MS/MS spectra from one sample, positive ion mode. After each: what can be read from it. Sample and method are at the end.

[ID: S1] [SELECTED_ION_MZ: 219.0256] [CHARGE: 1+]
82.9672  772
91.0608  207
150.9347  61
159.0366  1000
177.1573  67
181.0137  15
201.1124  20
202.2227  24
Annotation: Likely inorganic or metal-containing ion. This scan alone may not settle the call. (p = 0.78). Eluted at 1.8 min.

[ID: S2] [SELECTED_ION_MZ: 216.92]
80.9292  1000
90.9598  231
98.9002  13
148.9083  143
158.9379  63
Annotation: Likely inorganic or metal-containing ion. This scan alone may not settle the call. (p = 0.78). Eluted at 1.8 min.

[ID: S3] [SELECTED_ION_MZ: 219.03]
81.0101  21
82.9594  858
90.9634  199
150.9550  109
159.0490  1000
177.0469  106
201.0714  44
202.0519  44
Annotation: Likely inorganic or metal-containing ion. This scan alone may not settle the call. (p = 0.78). Eluted at 1.8 min.

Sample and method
Instrument: LTQ Orbitrap Velos (Thermo Scientific)
Run type: pooled QC
Data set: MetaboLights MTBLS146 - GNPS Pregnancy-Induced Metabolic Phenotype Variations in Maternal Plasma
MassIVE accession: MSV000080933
